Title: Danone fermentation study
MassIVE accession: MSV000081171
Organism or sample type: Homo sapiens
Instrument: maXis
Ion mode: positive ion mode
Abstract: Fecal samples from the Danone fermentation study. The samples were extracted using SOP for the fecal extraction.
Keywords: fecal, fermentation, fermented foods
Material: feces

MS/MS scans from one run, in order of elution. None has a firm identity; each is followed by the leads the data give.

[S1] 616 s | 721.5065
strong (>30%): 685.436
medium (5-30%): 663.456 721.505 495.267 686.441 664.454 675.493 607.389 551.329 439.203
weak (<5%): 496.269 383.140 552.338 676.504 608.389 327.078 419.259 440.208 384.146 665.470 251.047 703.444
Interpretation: Best ion formula, uncertain: C44H70N2O4P+. This ion alone may not settle the call. Much of the strong signal is not assigned to this ion.

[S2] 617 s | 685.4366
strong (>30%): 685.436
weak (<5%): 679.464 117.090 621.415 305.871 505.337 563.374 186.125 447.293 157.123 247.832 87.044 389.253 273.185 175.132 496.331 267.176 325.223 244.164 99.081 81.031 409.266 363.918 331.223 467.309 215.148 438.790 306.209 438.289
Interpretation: Best ion formula, uncertain: C42H63NaO4P+. This ion alone may not settle the call.

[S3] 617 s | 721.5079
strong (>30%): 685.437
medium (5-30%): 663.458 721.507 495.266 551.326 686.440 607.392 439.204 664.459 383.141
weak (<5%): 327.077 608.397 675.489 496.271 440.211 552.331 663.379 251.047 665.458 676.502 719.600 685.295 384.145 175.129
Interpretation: Best ion formula, uncertain: C44H70N2O4P+. This ion alone may not settle the call. Much of the strong signal is not assigned to this ion.

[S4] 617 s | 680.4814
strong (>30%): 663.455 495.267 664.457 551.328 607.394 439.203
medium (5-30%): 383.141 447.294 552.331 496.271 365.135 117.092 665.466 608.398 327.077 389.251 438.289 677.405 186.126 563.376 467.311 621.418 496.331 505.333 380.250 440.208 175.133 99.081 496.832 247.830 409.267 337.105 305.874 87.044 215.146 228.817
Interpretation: [M+NH4]+ of C42H63O4P, probably Tris(2,4-di-tert-butylphenyl)phosphate, CC(C)(C)c1ccc(OP(=O)(Oc2ccc(C(C)(C)C)cc2C(C)(C)C)Oc2ccc(C(C)(C)C)cc2C(C)(C)C)c(C(C)(C)C)c1.
Chance of each structure for C42H63O4P [M+NH4]+: Tris(2,4-di-tert-butylphenyl)phosphate, CC(C)(C)c1ccc(OP(=O)(Oc2ccc(C(C)(C)C)cc2C(C)(C)C)Oc2ccc(C(C)(C)C)cc2C(C)(C)C)c(C(C)(C)C)c1, p=0.75; other, p=0.25
Assigned peaks: 99.081 = C6H11O+; 327.077 = C18H16O4P+; 383.141 = C22H24O4P+; 439.203 = C26H32O4P+; 495.267 = C30H40O4P+; 551.328 = C34H48O4P+; 663.455 = C42H64O4P+

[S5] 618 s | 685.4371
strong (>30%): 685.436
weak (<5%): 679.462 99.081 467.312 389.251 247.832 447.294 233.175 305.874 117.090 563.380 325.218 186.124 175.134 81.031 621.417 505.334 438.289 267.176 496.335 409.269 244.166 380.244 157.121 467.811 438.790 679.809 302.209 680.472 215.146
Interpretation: Best ion formula, uncertain: C42H63NaO4P+. This ion alone may not settle the call.

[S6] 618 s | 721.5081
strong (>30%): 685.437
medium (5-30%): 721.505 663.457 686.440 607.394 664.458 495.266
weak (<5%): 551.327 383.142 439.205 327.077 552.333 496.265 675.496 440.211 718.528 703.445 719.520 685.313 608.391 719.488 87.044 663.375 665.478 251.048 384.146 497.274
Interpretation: Best ion formula, uncertain: C44H70N2O4P+. This ion alone may not settle the call. Much of the strong signal is not assigned to this ion.

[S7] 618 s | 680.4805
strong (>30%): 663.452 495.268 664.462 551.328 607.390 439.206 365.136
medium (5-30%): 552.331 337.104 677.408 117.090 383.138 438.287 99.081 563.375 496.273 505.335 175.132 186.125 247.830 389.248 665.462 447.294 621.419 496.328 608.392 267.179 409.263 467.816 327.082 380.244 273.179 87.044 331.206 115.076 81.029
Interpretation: [M+NH4]+ of C42H63O4P, probably Tris(2,4-di-tert-butylphenyl)phosphate, CC(C)(C)c1ccc(OP(=O)(Oc2ccc(C(C)(C)C)cc2C(C)(C)C)Oc2ccc(C(C)(C)C)cc2C(C)(C)C)c(C(C)(C)C)c1.

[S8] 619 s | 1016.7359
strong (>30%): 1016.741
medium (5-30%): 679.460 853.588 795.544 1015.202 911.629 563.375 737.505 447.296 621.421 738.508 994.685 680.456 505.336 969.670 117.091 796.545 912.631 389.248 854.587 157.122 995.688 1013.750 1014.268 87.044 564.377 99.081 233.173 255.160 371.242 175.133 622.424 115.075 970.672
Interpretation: Low-mass fragments fit 99.081 C6H11O+, 87.044 C4H7O2+.

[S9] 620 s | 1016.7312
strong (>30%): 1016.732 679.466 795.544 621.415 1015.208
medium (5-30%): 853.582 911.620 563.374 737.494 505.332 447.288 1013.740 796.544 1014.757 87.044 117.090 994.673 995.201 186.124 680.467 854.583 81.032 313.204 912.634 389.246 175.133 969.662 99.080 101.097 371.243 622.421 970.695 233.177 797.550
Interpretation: Low-mass fragments fit 99.080 C6H11O+, 87.044 C4H7O2+.

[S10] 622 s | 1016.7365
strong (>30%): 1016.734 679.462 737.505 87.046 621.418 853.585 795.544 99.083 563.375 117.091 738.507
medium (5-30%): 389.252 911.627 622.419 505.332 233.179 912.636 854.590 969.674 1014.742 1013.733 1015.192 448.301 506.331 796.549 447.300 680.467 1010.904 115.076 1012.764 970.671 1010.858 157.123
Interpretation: Low-mass fragments fit 157.123 C9H17O2+, 115.076 C6H11O2+.

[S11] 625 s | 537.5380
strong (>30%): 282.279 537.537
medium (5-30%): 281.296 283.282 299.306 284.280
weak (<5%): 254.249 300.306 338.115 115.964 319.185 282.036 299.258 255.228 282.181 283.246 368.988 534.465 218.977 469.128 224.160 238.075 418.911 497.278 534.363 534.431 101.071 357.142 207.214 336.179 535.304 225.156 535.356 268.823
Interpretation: [M+H]+ of C34H68N2O2; a weak lead is N-[2-(hexadecanoylamino)ethyl]hexadecanamide, CCCCCCCCCCCCCCCC(=O)NCCNC(=O)CCCCCCCCCCCCCCC or something close to it. A better scan would help confirm this.
Chance of each structure for C34H68N2O2 [M+H]+: N-[2-(hexadecanoylamino)ethyl]hexadecanamide, CCCCCCCCCCCCCCCC(=O)NCCNC(=O)CCCCCCCCCCCCCCC, p=0.64; other, p=0.36
Assigned peaks: 281.296 = C18H37N2+; 282.279 = C18H36NO+; 299.306 = C18H39N2O+; 537.537 = C34H69N2O2+ precursor

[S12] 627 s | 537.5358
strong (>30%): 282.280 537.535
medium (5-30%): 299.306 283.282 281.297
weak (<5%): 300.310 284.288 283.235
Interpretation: [M+H]+ of C34H68N2O2; a weak lead is N-[2-(hexadecanoylamino)ethyl]hexadecanamide, CCCCCCCCCCCCCCCC(=O)NCCNC(=O)CCCCCCCCCCCCCCC or something close to it. Class: Fatty Acyls.
Chance of each structure for C34H68N2O2 [M+H]+: N-[2-(hexadecanoylamino)ethyl]hexadecanamide, CCCCCCCCCCCCCCCC(=O)NCCNC(=O)CCCCCCCCCCCCCCC, p=0.68; other, p=0.32
Assigned peaks: 282.280 = C18H36NO+; 299.306 = C18H39N2O+; 537.535 = C34H69N2O2+ precursor

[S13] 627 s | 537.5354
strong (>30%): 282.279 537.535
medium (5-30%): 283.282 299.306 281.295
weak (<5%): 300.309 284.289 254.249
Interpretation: [M+H]+ of C34H68N2O2; a weak lead is N-[2-(hexadecanoylamino)ethyl]hexadecanamide, CCCCCCCCCCCCCCCC(=O)NCCNC(=O)CCCCCCCCCCCCCCC or something close to it. Class: Fatty Acyls.
Chance of each structure for C34H68N2O2 [M+H]+: N-[2-(hexadecanoylamino)ethyl]hexadecanamide, CCCCCCCCCCCCCCCC(=O)NCCNC(=O)CCCCCCCCCCCCCCC, p=0.68; other, p=0.32
Assigned peaks: 281.295 = C18H37N2+; 282.279 = C18H36NO+; 299.306 = C18H39N2O+; 537.535 = C34H69N2O2+ precursor

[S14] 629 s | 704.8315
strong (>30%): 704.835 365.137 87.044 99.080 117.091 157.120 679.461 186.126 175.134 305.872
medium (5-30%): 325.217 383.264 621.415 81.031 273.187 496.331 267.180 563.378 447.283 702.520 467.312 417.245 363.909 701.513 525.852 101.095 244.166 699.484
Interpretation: Low-mass fragments fit 117.091 C6H13O2+, 99.080 C6H11O+, 87.044 C4H7O2+.

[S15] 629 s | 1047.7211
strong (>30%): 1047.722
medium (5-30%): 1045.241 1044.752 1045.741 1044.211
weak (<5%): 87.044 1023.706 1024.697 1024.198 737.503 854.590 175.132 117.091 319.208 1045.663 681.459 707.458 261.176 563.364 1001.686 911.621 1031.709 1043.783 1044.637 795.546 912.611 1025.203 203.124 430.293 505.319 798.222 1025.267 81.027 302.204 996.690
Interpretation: Low-mass fragments fit 117.091 C6H13O2+, 87.044 C4H7O2+.

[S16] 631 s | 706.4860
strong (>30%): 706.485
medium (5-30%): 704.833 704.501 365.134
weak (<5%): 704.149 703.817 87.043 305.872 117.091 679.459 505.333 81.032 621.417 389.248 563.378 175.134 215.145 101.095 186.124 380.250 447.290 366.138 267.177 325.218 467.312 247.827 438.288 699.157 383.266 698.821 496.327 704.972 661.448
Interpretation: Low-mass fragments fit 117.091 C6H13O2+, 87.043 C4H7O2+.
